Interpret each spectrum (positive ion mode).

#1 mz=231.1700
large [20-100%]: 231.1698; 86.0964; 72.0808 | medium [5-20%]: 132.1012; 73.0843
[M+H]+ of C11H22N2O3; a weak lead is ValylIsoleucine, CCC(C)C(NC(=O)C(N)C(C)C)C(=O)O or something close to it. RT 4.6 min.
Peak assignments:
72.0808: C4H10N+
86.0964: C5H12N+
132.1012: C6H14NO2+
231.1698: precursor

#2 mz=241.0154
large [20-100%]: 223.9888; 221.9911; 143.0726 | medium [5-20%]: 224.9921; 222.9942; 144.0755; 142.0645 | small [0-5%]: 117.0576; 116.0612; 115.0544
C10H12BrN2+; most likely C10H11BrN2 as [M+H]+. No structure assigned. What was isolated is the M+2 isotope of that ion. RT 4.9 min.

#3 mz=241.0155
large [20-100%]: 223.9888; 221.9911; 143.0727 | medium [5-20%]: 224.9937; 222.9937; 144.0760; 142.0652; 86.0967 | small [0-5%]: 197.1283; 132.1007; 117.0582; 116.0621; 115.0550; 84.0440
Precursor loses NH3 to 223.9888. Formula: undetermined. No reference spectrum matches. RT 4.5 min.

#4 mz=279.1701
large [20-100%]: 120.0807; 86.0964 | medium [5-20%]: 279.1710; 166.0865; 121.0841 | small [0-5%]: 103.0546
[M+H]+ of C15H22N2O3; a weak lead is H-Phe-Leu-OH, CC(C)CC(NC(=O)C(N)Cc1ccccc1)C(=O)O or something close to it. RT 5.2 min.
Peak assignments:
86.0964: C5H12N+
103.0546: C8H7+
120.0807: C8H10N+
166.0865: C9H12NO2+
279.1710: precursor

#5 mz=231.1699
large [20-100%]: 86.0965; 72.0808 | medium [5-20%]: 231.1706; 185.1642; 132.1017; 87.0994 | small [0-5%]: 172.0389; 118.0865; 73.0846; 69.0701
[M+H]+ of C11H22N2O3; a weak lead is ValylIsoleucine, CCC(C)C(NC(=O)C(N)C(C)C)C(=O)O or something close to it. RT 4.7 min.
Peak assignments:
72.0808: C4H10N+
86.0965: C5H12N+
132.1017: C6H14NO2+
185.1642: C10H21N2O+
231.1706: precursor

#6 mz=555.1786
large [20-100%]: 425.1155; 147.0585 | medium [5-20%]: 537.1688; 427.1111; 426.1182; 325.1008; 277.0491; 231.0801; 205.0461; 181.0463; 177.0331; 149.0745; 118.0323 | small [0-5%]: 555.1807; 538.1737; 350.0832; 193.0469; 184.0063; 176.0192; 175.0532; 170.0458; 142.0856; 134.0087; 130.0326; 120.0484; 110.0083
Precursor loses H2O to 537.1688. Candidate ion formulas, none certain: C28H31N2O8S+ (score 0.60, explains 83%). The first would be C28H30N2O8S as [M+H]+. If C28H31N2O8S+: assigned ions: 537.1688 C28H29N2O7S+, 427.1111 C25H19N2O3S+, 425.1155 C22H21N2O5S+, 350.0832 C20H16NO3S+, 205.0461 C6H9N2O6+, 181.0463 C4H9N2O6+, 149.0745 C5H13N2OS+, 147.0585 C5H11N2OS+, 118.0323 C4H8NOS+. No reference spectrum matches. RT 4.7 min.

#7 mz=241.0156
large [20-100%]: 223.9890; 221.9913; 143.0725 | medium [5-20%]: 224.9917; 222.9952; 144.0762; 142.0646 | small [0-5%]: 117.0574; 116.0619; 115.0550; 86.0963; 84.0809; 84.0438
C10H12BrN2+; most likely C10H11BrN2 as [M+H]+. No structure assigned. What was isolated is the M+2 isotope of that ion. RT 4.5 min.

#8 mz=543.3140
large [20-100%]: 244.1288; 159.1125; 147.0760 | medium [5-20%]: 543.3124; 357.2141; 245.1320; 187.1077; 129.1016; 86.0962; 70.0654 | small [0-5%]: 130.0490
[M+H]+ of C24H42N6O8; a weak lead is CCC(C)C(NC(=O)C(CO)NC(=O)C(N)C(C)C)C(=O)N1CCCC1C(=O)NC(CCC(N)=O)C(=O)O or something close to it. RT 4.6 min.
Peak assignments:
70.0654: C4H8N+
86.0962: C5H12N+
129.1016: C6H13N2O+
130.0490: C5H8NO3+
147.0760: C5H11N2O3+
159.1125: C7H15N2O2+
187.1077: C8H15N2O3+
244.1288: C10H18N3O4+
543.3124: precursor

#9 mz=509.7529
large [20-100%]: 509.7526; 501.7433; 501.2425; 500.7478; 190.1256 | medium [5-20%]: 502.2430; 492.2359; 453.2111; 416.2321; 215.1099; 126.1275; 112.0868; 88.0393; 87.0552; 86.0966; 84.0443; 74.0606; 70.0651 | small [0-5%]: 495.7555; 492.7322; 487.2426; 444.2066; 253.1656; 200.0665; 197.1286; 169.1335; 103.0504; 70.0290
Small ions: 169.1335 C9H17N2O+, 126.1275 C8H16N+, 112.0868 C5H10N3+, 103.0504 C3H7N2O2+, 88.0393 C3H6NO2+, 87.0552 C3H7N2O+, 86.0966 C5H12N+, 84.0443 C4H6NO+, 70.0651 C4H8N+, 70.0290 C3H4NO+. Formula: undetermined. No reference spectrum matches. RT 5.4 min.

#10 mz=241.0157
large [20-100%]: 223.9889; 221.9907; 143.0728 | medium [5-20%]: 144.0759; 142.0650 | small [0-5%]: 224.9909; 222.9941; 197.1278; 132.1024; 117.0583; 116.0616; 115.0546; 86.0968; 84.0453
Precursor loses NH3 to 223.9889. Formula: undetermined. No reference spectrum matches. RT 4.5 min.

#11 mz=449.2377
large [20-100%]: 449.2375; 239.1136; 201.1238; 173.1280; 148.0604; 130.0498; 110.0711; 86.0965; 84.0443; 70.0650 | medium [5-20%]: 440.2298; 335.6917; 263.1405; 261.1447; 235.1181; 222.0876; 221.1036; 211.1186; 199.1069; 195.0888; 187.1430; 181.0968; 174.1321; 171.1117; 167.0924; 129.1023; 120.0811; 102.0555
C22H33N4O6+; most likely C22H32N4O6 as [M+H]+. No structure assigned. A better scan would help confirm this. RT 5.3 min.
Peak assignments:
70.0650: C4H8N+
84.0443: C4H6NO+
86.0965: C5H12N+
102.0555: C4H8NO2+
110.0711: C5H8N3+
120.0811: C8H10N+
129.1023: C6H13N2O+
130.0498: C5H8NO3+
148.0604: C5H10NO4+
167.0924: C7H11N4O+
173.1280: C8H17N2O2+
181.0968: C9H13N2O2+
187.1430: C9H19N2O2+
199.1069: C9H15N2O3+
201.1238: C9H17N2O3+
211.1186: C9H15N4O2+
221.1036: C10H13N4O2+
222.0876: C10H12N3O3+
239.1136: C10H15N4O3+
261.1447: C11H21N2O5+
449.2375: precursor

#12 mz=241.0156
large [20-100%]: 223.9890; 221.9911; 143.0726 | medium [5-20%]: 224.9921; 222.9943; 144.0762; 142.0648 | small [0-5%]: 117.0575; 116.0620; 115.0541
C10H12BrN2+; most likely C10H11BrN2 as [M+H]+. No structure assigned. What was isolated is the M+2 isotope of that ion. RT 5.4 min.

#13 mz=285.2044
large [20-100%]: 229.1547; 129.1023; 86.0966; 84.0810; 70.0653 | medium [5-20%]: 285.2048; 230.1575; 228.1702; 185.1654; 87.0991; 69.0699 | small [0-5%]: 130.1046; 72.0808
Small ions: 86.0966 C5H12N+, 84.0810 C5H10N+, 70.0653 C4H8N+, 69.0699 C5H9+. Formula: undetermined. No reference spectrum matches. RT 4.8 min.

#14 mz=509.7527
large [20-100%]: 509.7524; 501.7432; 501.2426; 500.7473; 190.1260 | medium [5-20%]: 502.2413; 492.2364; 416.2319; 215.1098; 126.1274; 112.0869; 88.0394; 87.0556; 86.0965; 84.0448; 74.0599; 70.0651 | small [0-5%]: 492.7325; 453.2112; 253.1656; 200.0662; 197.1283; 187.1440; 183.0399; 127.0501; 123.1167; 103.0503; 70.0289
Small ions: 127.0501 C5H7N2O2+, 126.1274 C8H16N+, 123.1167 C9H15+, 112.0869 C5H10N3+, 103.0503 C3H7N2O2+, 88.0394 C3H6NO2+, 87.0556 C3H7N2O+, 86.0965 C5H12N+, 84.0448 C4H6NO+, 74.0599 C3H8NO+, 70.0651 C4H8N+, 70.0289 C3H4NO+. Formula: undetermined. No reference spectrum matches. RT 5.4 min.

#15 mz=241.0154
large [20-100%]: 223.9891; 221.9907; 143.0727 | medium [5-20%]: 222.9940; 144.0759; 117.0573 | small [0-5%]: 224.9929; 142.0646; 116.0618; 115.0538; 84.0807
Best ion formula, uncertain: C10H12BrN2+. What was isolated is the M+2 isotope of that ion. RT 4.7 min.

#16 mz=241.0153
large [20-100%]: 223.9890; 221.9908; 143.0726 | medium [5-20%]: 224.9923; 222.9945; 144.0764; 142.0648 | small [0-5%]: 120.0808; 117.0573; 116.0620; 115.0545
C10H12BrN2+; most likely C10H11BrN2 as [M+H]+. No structure assigned. What was isolated is the M+2 isotope of that ion. RT 5.2 min.

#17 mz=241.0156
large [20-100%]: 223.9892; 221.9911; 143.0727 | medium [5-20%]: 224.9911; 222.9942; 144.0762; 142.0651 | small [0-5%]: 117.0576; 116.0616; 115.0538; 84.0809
Best ion formula, uncertain: C10H12BrN2+. What was isolated is the M+2 isotope of that ion. RT 4.8 min.

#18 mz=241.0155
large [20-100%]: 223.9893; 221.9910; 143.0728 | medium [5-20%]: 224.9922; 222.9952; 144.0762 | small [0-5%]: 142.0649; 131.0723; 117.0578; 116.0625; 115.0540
C10H12BrN2+; most likely C10H11BrN2 as [M+H]+. No structure assigned. What was isolated is the M+2 isotope of that ion. RT 5.0 min.

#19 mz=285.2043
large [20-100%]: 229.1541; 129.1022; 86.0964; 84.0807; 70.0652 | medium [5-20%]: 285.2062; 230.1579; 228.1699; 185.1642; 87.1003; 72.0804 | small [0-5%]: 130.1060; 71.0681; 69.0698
Small ions: 86.0964 C5H12N+, 84.0807 C5H10N+, 72.0804 C4H10N+, 70.0652 C4H8N+. Formula: undetermined. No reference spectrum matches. RT 4.8 min.

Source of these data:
Species: Pseudoalteromonas
MS platform: impact II
Preparation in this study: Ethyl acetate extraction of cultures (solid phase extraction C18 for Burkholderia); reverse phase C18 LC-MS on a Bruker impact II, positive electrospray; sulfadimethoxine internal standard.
Material: bacterial culture from coral isolate
Extract: dried (lyophilized) material
